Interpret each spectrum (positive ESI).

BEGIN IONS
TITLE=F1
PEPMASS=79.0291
52.0185 100 C3H2N+ loss of HCN
52.7513 4
53.6564 3
74.2839 4
79.0290 12 C4H3N2+ (precursor)
END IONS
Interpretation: C4H3N2+; most likely C4H2N2 as [M+H]+. No structure assigned. This scan alone may not settle the call. Retention 52 s. CE 40.
Possible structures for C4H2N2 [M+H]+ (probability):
fumaronitrile, N#CC=CC#N (11%)
something else (89%)

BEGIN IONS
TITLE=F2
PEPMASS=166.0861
54.0555 6
57.0184 6
58.9802 5
120.0808 100 C8H10N+ loss of CH2O2
152.1266 7
END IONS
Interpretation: C9H12NO2+; most likely C9H11NO2 as [M+H]+. No structure assigned. Retention 99 s. CE 40.
Possible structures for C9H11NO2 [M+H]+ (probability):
Phenylalanine, NC(Cc1ccccc1)C(=O)O (10%)
something else (90%)

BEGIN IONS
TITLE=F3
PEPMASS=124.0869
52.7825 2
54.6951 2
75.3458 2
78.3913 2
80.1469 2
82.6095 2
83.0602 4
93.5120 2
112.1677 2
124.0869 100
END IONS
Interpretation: Ion formula C6H10N3+; adduct and structure open. Another ion of the same compound would help confirm this. Retention 93 s. CE 40.

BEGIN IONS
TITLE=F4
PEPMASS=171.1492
72.0445 83 C3H6NO+ loss of C6H13N
83.0854 26 C6H11+ loss of C3H8N2O
89.0709 86 C3H9N2O+ loss of C6H10
100.0756 16 C5H10NO+ loss of C4H9N
112.8958 33
171.1493 100 C9H19N2O+ (precursor)
END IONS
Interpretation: C9H19N2O+; most likely C9H18N2O as [M+H]+. No structure assigned. Retention 54 s. CE 40.
Possible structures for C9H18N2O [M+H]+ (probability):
3-Cyclohexyl-1,1-dimethylurea, CN(C)C(=O)NC1CCCCC1 (14%)
something else (86%)

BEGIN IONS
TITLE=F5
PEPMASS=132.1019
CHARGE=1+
69.0700 6 C5H9+ loss of CH5NO2
86.0963 100 C5H12N+ loss of CH2O2
END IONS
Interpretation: Tentatively Isoleucine, CCC(C)C(N)C(=O)O or a related isomer (C6H13NO2, [M+H]+). Class: Carboxylic acids and derivatives. Retention 101 s. CE 40.
Possible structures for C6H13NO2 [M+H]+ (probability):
Isoleucine, CCC(C)C(N)C(=O)O (53%)
Leucine, CC(C)CC(N)C(=O)O (9%)
Norleucine, CCCCC(N)C(=O)O (3%)
something else (35%)

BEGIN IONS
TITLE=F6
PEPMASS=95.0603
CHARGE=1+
54.0342 100 C3H4N+ loss of C2H3N
55.9736 4
57.7609 4
END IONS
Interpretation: Ion formula C5H7N2+; adduct and structure open. This scan alone may not settle the call. Retention 101 s. CE 40.

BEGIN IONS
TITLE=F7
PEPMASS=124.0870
83.0603 5 C4H7N2+ loss of C2H3N
91.0948 2
124.0869 100 C6H10N3+ (precursor)
END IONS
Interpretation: Ion formula probably C6H10N3+. This scan alone may not settle the call. Retention 63 s. CE 40.

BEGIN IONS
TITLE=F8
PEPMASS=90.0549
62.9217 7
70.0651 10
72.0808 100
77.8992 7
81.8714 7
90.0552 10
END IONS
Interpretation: Ion formula C3H8NO2+; adduct and structure open. Much of the strong signal is not assigned to this ion. Retention 67 s. CE 40.

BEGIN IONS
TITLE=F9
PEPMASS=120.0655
56.0497 80 C3H6N+ loss of CH2O2 + H2O
72.0696 21
74.0599 100 C3H8NO+ loss of CH2O2
96.1230 19
102.0549 39 C4H8NO2+ loss of H2O
END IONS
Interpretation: C4H10NO3+; most likely C4H9NO3 as [M+H]+. No structure assigned. Class: Carboxylic acids and derivatives. The spectrum may be mixed. Retention 101 s. CE 40.
Possible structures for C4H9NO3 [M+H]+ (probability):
threonine, CC(O)C(N)C(=O)O (36%)
N-Methylserine, CNC(CO)C(=O)O (6%)
alpha-Methylserine, CC(N)(CO)C(=O)O (5%)
Homoserine, NC(CCO)C(=O)O (4%)
something else (49%)

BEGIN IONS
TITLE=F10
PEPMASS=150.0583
52.0455 27
56.0497 71 C3H6N+ loss of C2H6O2S
61.0108 30 C2H5S+ loss of C3H7NO2
83.0937 30
83.8917 27
88.9969 34
104.0527 100 C4H10NS+ loss of CH2O2
104.0592 36
133.0315 38 C5H9O2S+ loss of NH3
END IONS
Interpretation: Tentatively Methionine, CSCCC(N)C(=O)O (C5H11NO2S, [M+H]+). Class: Carboxylic acids and derivatives. Retention 88 s. CE 40.
Possible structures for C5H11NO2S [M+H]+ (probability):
Methionine, CSCCC(N)C(=O)O (61%)
something else (39%)

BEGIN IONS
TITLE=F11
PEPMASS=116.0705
70.0652 100 C4H8N+ loss of CH2O2
116.0705 30 C5H10NO2+ (precursor)
END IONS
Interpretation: Tentatively Proline, O=C(O)C1CCCN1 (C5H9NO2, [M+H]+). Class: Carboxylic acids and derivatives. Retention 80 s. CE 40.
Possible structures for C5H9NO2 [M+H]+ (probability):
Proline, O=C(O)C1CCCN1 (61%)
something else (39%)

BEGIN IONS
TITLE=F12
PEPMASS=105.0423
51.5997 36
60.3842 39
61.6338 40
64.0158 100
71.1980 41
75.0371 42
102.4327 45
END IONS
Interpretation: Ion formula C4H6N2Na+; adduct and structure open. Another ion of the same compound would help confirm this. Much of the strong signal is not assigned to this ion. Retention 75 s. CE 40.

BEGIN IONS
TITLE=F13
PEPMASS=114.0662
59.9643 1
68.0493 1
81.0541 1
86.0712 17 C3H8N3+ loss of CO
114.0662 100 C4H8N3O+ (precursor)
END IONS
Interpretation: C4H8N3O+; most likely C4H7N3O as [M+H]+. No structure assigned. Retention 63 s. CE 40.
Possible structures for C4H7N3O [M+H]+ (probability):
Creatinine, CN1CC(=O)NC1=N (11%)
something else (89%)

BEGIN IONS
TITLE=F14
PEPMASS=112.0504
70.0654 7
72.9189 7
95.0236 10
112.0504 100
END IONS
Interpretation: C4H6N3O+; most likely C4H5N3O as [M+H]+. No structure assigned. Retention 59 s. CE 40.

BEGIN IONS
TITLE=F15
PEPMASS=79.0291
52.0186 100 C3H2N+ loss of HCN
59.6841 3
67.6433 4
79.0290 9 C4H3N2+ (precursor)
END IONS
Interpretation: C4H3N2+; most likely C4H2N2 as [M+H]+. No structure assigned. This scan alone may not settle the call. Retention 91 s. CE 40.

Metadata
Species: Homo sapiens
MS platform: Thermo Q Exactive Plus Orbitrap
This injection: material: peripheral blood myeloid cells; clinical group: glioblastoma; chromatography: HILIC; Water''s Xbridge amide (100 x 3mm, 3.5 um); treatment: PBMC
Data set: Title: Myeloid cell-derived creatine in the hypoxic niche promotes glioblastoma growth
